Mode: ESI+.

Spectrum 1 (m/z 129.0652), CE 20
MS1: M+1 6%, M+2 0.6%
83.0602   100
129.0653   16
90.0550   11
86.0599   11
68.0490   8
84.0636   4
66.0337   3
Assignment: Likely formula C5H8N2O2 ([M+H]+, ion C5H9N2O2+). Elutes at 583 s.
Chance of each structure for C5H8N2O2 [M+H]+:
2-Amino-4-cyanobutanoic acid, N#CCCC(N)C(=O)O (7%)
3-methyl-4,5-dihydro-1H-pyrazole-5-carboxylic acid, CC1=NNC(C(=O)O)C1 (4%)
1,4,5,6-tetrahydropyridazine-6-carboxylic acid, O=C(O)C1CCC=NN1 (4%)
other (85%)
Fragment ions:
129.0653: precursor
90.0550: C3H8NO2+ (C2HN lost)
86.0599: C4H8NO+ (HNCO lost)
83.0602: C4H7N2+ (CH2O2 lost)
68.0490: C4H6N+ (CH3NO2 lost)

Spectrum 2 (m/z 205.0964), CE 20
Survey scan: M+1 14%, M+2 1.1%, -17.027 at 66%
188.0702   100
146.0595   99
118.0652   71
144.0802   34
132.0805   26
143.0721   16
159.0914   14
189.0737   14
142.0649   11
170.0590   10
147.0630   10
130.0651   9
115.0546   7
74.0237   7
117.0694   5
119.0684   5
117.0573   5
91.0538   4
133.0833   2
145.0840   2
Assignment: Likely Tryptophan, NC(Cc1c[nH]c2ccccc12)C(=O)O (C11H12N2O2, [M+H]+). Elutes at 568 s.
Chance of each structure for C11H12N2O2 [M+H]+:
Tryptophan, NC(Cc1c[nH]c2ccccc12)C(=O)O (82%)
other (18%)
Fragment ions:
188.0702: C11H10NO2+ (NH3 lost)
170.0590: C11H8NO+ (H2O + NH3 lost)
159.0914: C10H11N2+ tryptophan immonium
146.0595: C9H8NO+ (C2H5NO lost)
144.0802: C10H10N+ (CH3NO2 lost)
142.0649: C10H8N+ (CH5NO2 lost)
132.0805: C9H10N+ (*Cc1c[nH]c2ccccc12)
130.0651: C9H8N+ indolylmethyl (quinolinium)
118.0652: C8H8N+ (*c1c[nH]c2ccccc12)
117.0694: C9H9+ (C2H4N2O2 lost)
115.0546: C9H7+ (C2H6N2O2 lost)
91.0538: C7H7+ (C4H6N2O2 lost)
74.0237: C2H4NO2+ (C9H9N lost)

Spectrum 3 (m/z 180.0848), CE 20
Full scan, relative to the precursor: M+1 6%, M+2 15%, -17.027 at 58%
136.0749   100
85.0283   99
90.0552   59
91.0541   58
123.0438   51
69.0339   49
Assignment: Composition C6H14NO5+; not identified further. Some main peaks are unassigned, so the spectrum may be mixed. Elutes at 587 s.

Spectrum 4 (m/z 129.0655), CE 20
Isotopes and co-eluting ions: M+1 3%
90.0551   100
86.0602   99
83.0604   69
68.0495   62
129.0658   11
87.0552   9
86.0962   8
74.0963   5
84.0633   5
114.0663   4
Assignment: Likely formula C5H8N2O2 ([M+H]+, ion C5H9N2O2+). Elutes at 577 s.
Chance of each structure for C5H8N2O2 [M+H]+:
2-Amino-4-cyanobutanoic acid, N#CCCC(N)C(=O)O (7%)
3-methyl-4,5-dihydro-1H-pyrazole-5-carboxylic acid, CC1=NNC(C(=O)O)C1 (4%)
1,4,5,6-tetrahydropyridazine-6-carboxylic acid, O=C(O)C1CCC=NN1 (4%)
other (85%)
Fragment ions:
129.0658: precursor
90.0551: C3H8NO2+ (C2HN lost)
87.0552: C3H7N2O+ (C2H2O lost)
86.0602: C4H8NO+ (HNCO lost)
83.0604: C4H7N2+ (CH2O2 lost)
68.0495: C4H6N+ (CH3NO2 lost)

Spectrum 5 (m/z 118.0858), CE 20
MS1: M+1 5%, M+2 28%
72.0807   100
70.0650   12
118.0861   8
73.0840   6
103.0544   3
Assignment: Composition C5H12NO2+; not identified further. This scan alone may not settle the call. Elutes at 565 s.
Fragment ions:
118.0861: precursor
72.0807: C4H10N+ (CH2O2 lost)
70.0650: C4H8N+ (CH4O2 lost)

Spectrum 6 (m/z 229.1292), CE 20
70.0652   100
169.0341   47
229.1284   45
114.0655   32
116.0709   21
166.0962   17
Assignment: Tentatively CC1NC(=NCCCC(N)C(=O)O)N=C1O (C9H16N4O3, [M+H]+). Elutes at 601 s.
Chance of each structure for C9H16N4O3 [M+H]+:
CC1NC(=NCCCC(N)C(=O)O)N=C1O (51%)
CC1N=C(NC(CCCN)C(=O)O)NC1=O (4%)
other (45%)
Fragment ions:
229.1284: precursor
166.0962: C8H12N3O+ (CH5NO2 lost)
116.0709: C5H10NO2+ (C4H7N3O lost)
114.0655: C4H8N3O+ (C5H9NO2 lost)
70.0652: C4H8N+ (C5H9N3O3 lost)

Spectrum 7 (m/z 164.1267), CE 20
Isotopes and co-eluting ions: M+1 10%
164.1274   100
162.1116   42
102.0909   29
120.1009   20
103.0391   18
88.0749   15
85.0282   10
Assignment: Best ion formula, uncertain: C7H18NO3+. This scan alone may not settle the call. Elutes at 602 s.
Fragment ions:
164.1274: precursor
120.1009: C5H14NO2+ (C2H4O lost)
102.0909: C5H12NO+ (C2H6O2 lost)
88.0749: C4H10NO+ (C3H8O2 lost)
85.0282: C4H5O2+ (C3H13NO lost)

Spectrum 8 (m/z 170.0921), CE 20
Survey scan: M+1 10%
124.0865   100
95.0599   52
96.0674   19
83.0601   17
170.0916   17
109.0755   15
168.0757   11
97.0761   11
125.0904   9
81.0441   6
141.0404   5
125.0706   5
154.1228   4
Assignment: Likely 1-Methyl-L-histidine, Cn1cnc(CC(N)C(=O)O)c1 (C7H11N3O2, [M+H]+). Elutes at 605 s.
Chance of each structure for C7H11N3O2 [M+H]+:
1-Methyl-L-histidine, Cn1cnc(CC(N)C(=O)O)c1 (86%)
other (14%)
Fragment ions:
170.0916: precursor
125.0706: C6H9N2O+ (CH3NO lost)
124.0865: C6H10N3+ (CH2O2 lost)
109.0755: C6H9N2+ (CH3NO2 lost)
97.0761: C5H9N2+ (*Cc1cn(C)cn1)
95.0599: C5H7N2+ (*Cc1cn(C)cn1)
83.0601: C4H7N2+ (*c1cn(C)cn1)
81.0441: C4H5N2+ (*c1cn(C)cn1)

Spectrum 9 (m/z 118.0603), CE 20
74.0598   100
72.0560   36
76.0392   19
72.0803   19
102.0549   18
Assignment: Likely formula C3H7N3O2 ([M+H]+, ion C3H8N3O2+). The spectrum may be mixed. Elutes at 610 s.

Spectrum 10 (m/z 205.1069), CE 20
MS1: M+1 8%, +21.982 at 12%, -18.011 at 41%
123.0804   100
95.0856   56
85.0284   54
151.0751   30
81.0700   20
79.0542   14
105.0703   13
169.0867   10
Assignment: Likely formula C9H16O5 ([M+H]+, ion C9H17O5+). This scan alone may not settle the call. Elutes at 590 s.
Chance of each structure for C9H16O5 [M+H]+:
4-hydroxynonanedioic acid, O=C(O)CCCCC(O)CCC(=O)O (13%)
3-hydroxynonanedioic acid, O=C(O)CCCCCC(O)CC(=O)O (in silico) (7%)
2-hydroxynonanedioic acid, O=C(O)CCCCCCC(O)C(=O)O (6%)
other (74%)
Fragment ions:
169.0867: C9H13O3+ (2 H2O lost)
151.0751: C9H11O2+ (3 H2O lost)
123.0804: C8H11O+ (CH6O4 lost)
105.0703: C8H9+ (CH8O5 lost)
95.0856: C7H11+ (C2H6O5 lost)
85.0284: C4H5O2+ (C5H12O3 lost)
81.0700: C6H9+ (C3H8O5 lost)
79.0542: C6H7+ (C3H10O5 lost)

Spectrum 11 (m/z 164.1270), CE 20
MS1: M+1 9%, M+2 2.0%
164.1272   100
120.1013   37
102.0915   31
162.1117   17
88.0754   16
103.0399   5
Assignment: Tentatively tris(2-hydroxyethyl)-methylazanium, C[N+](CCO)(CCO)CCO (C7H18NO3, [M]+). This scan alone may not settle the call. Elutes at 605 s.
Chance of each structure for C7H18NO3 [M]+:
tris(2-hydroxyethyl)-methylazanium, C[N+](CCO)(CCO)CCO (64%)
other (36%)
Fragment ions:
164.1272: precursor
120.1013: C5H14NO2+ (C2H4O lost)
102.0915: C5H12NO+ (C2H6O2 lost)
88.0754: C4H10NO+ (C3H8O2 lost)

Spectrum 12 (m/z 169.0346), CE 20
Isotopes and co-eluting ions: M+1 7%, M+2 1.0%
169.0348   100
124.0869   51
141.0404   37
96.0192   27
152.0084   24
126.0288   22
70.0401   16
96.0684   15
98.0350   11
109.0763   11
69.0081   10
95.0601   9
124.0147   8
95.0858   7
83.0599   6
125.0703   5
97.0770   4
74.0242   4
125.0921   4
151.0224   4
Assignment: Composition C5H5N4O3+; not identified further. Elutes at 593 s.
Fragment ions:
169.0348: precursor
141.0404: C4H5N4O2+ (CO lost)
126.0288: C4H4N3O2+ (HNCO lost)
124.0147: C4H2N3O2+ (CH3NO lost)
98.0350: C3H4N3O+ (C2HNO2 lost)
96.0192: C3H2N3O+ (C2H3NO2 lost)
74.0242: C2H4NO2+ (C3HN3O lost)
69.0081: C2HN2O+ (C3H4N2O2 lost)

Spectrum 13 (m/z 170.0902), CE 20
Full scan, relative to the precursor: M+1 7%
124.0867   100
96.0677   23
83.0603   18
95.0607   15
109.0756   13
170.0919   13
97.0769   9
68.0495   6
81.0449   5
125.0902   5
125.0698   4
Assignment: Likely 1-Methyl-L-histidine, Cn1cnc(CC(N)C(=O)O)c1 (C7H11N3O2, [M+H]+). Likely class: Carboxylic acids and derivatives. Elutes at 610 s.
Chance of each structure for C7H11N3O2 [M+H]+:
1-Methyl-L-histidine, Cn1cnc(CC(N)C(=O)O)c1 (88%)
other (12%)
Fragment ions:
170.0919: precursor
125.0698: C6H9N2O+ (CH3NO lost)
124.0867: C6H10N3+ (CH2O2 lost)
109.0756: C6H9N2+ (CH3NO2 lost)
97.0769: C5H9N2+ (*Cc1cn(C)cn1)
95.0607: C5H7N2+ (*Cc1cn(C)cn1)
83.0603: C4H7N2+ (*c1cn(C)cn1)
81.0449: C4H5N2+ (*c1cn(C)cn1)
68.0495: C4H6N+ (C3H6N2O2 lost)

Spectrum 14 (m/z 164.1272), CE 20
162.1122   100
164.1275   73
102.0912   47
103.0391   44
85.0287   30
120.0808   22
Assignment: Best ion formula, uncertain: C7H18NO3+. This scan alone may not settle the call. Elutes at 600 s.

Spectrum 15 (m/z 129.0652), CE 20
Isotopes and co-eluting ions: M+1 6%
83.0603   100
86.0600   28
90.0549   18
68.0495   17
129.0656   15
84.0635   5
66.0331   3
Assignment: Likely formula C5H8N2O2 ([M+H]+, ion C5H9N2O2+). Elutes at 582 s.
Chance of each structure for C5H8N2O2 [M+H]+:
2-Amino-4-cyanobutanoic acid, N#CCCC(N)C(=O)O (7%)
3-methyl-4,5-dihydro-1H-pyrazole-5-carboxylic acid, CC1=NNC(C(=O)O)C1 (4%)
1,4,5,6-tetrahydropyridazine-6-carboxylic acid, O=C(O)C1CCC=NN1 (4%)
other (85%)
Fragment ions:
129.0656: precursor
90.0549: C3H8NO2+ (C2HN lost)
86.0600: C4H8NO+ (HNCO lost)
83.0603: C4H7N2+ (CH2O2 lost)
68.0495: C4H6N+ (CH3NO2 lost)

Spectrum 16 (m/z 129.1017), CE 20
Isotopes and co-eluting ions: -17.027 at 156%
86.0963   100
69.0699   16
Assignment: Best ion formula, uncertain: C6H13N2O+. This spectrum alone may not be enough to confirm it. Elutes at 570 s.
Fragment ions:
86.0963: C5H12N+ (HNCO lost)
69.0699: C5H9+ (CH4N2O lost)

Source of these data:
Organism or sample type: Homo sapiens
Acquired on: Bruker Impact II QqTOF
Clinical group: decompensated NAFLD-related cirrhosis
Material: serum
Method: HILIC; SeQuant ZIC-pHILIC Column; Bruker Impact II QqTOF
Sample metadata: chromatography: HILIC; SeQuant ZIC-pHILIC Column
Data set: Cirrhosis-related metabolomics study
